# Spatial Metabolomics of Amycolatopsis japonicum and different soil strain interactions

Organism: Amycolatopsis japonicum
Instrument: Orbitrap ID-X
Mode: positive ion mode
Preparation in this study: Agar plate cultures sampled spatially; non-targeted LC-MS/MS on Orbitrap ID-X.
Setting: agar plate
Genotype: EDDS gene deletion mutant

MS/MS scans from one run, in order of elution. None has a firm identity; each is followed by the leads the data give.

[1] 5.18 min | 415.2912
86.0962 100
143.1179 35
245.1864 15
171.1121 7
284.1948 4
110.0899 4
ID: [M+H]+ of C20H38N4O5; a weak lead is CC(C)CC(NC(=O)C(CC(C)C)NC(=O)C(NC(=O)C(C)N)C(C)C)C(=O)O or something close to it. Likely class: Polypeptides. Confidence 0.51.
Peaks: m/z 86.0962 C5H12N+; m/z 143.1179 C7H15N2O+; m/z 171.1121 C8H15N2O2+; m/z 245.1864 C12H25N2O3+ (C8H14N2O2 lost)

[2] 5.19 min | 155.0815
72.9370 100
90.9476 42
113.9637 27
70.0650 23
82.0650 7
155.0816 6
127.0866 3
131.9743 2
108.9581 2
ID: Tentative composition C7H11N2O2+. Some main peaks are unassigned, so the spectrum may be mixed.

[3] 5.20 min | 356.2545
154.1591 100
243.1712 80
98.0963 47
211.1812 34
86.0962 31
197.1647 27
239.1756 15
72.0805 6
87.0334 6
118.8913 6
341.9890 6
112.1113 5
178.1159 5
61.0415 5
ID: C18H34N3O4+; most likely C18H33N3O4 as [M+H]+. No structure assigned. Confidence 0.79.
Peaks: m/z 72.0805 C4H10N+; m/z 86.0962 C5H12N+; m/z 98.0963 C6H12N+; m/z 112.1113 C7H14N+; m/z 154.1591 C10H20N+; m/z 197.1647 C11H21N2O+ (C7H13NO3 lost); m/z 211.1812 C12H23N2O+ (C6H11NO3 lost); m/z 239.1756 C13H23N2O2+ (C5H11NO2 lost)

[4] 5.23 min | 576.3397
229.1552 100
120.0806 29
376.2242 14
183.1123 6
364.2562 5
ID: Fragments with one fitting formula: 120.0806 C8H10N+. No confident formula. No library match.

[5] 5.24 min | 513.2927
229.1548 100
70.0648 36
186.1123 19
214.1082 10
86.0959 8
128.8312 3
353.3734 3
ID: Fragments with one fitting formula: 86.0959 C5H12N+, 70.0648 C4H8N+. No confident formula. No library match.

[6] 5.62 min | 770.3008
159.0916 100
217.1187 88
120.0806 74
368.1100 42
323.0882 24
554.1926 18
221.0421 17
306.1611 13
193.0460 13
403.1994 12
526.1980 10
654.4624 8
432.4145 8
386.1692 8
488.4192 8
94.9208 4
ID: Fragments with one fitting formula: 159.0916 C10H11N2+, 120.0806 C8H10N+. No confident formula. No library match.

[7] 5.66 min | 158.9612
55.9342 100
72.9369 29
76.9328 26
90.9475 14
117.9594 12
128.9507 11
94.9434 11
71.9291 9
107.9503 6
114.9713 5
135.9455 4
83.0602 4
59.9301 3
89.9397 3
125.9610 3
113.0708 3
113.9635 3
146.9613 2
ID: Reads as inorganic or metal-containing ion. Confidence 0.80.

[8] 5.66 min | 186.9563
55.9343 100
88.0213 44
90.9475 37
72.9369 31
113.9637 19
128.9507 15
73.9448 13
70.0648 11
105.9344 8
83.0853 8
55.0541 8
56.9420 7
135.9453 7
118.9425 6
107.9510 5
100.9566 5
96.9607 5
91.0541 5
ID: Reads as inorganic or metal-containing ion. Confidence 0.80.

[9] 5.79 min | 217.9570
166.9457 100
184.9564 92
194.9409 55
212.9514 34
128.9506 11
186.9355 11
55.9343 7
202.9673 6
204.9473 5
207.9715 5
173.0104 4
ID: Reads as inorganic or metal-containing ion. Confidence 0.80.

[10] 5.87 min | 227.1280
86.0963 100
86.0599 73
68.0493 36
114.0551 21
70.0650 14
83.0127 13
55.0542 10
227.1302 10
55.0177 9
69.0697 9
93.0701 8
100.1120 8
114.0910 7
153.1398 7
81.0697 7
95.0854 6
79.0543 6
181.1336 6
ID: Fragments with one fitting formula: 95.0854 C7H11+, 93.0701 C7H9+, 86.0963 C5H12N+, 83.0127 C4H3O2+, 81.0697 C6H9+, 79.0543 C6H7+, 70.0650 C4H8N+, 69.0697 C5H9+, 68.0493 C4H6N+, 55.0542 C4H7+, 55.0177 C3H3O+. No confident formula. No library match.

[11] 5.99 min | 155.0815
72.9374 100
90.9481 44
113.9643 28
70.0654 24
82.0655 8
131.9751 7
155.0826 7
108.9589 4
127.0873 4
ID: Tentative composition C7H11N2O2+. Some main peaks are unassigned, so the spectrum may be mixed.

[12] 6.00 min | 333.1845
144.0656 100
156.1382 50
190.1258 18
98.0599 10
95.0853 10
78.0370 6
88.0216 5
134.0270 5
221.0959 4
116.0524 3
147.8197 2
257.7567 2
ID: Formula candidates: C15H29N2O4S+ (score 0.80, explains 90%). If right, neutral C15H28N2O4S, [M+H]+. Under C15H29N2O4S+: main product ions: 221.0959 C8H17N2O3S+, 190.1258 C9H20NOS+, 156.1382 C9H18NO+, 144.0656 C6H10NO3+, 134.0270 C4H8NO2S+, 98.0599 C5H8NO+, 95.0853 C7H11+, 88.0216 C3H6NS+, 78.0370 C2H8NS+. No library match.

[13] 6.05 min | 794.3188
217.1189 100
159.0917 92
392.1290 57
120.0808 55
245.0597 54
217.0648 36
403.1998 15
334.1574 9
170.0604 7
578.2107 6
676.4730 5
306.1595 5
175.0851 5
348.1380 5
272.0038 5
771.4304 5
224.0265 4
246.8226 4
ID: Fragments with one fitting formula: 159.0917 C10H11N2+, 120.0808 C8H10N+. No confident formula. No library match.

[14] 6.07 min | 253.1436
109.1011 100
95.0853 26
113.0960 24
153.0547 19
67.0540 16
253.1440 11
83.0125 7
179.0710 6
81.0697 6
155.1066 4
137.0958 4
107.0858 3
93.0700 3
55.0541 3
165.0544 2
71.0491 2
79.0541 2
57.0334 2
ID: C14H21O4+; most likely C14H20O4 as [M+H]+. No structure assigned. Confidence 0.86.
Ranked candidates for C14H20O4 [M+H]+: 4-hydroxy-3-methyl-6-[(5R)-5-methyl-6-oxoheptyl]pyran-2-one, CC(=O)C(C)CCCCc1cc(O)c(C)c(=O)o1: 44%; not listed: 56%
Peaks: m/z 67.0540 C5H7+ (C9H14O4 lost); m/z 81.0697 C6H9+ (C8H12O4 lost); m/z 83.0125 C4H3O2+ (C10H18O2 lost); m/z 95.0853 C7H11+ (C7H10O4 lost); m/z 109.1011 C8H13+ (C6H8O4 lost); m/z 113.0960 C7H13O+ (C7H8O3 lost); m/z 153.0547 C8H9O3+ (C6H12O lost); m/z 155.1066 C9H15O2+ (C5H6O2 lost); m/z 179.0710 C10H11O3+ (C4H10O lost); m/z 253.1440 precursor

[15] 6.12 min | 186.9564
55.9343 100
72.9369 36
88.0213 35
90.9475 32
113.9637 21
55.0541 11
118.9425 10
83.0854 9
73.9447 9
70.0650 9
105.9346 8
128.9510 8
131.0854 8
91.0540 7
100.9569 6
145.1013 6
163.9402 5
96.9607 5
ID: Reads as inorganic or metal-containing ion. Confidence 0.80.
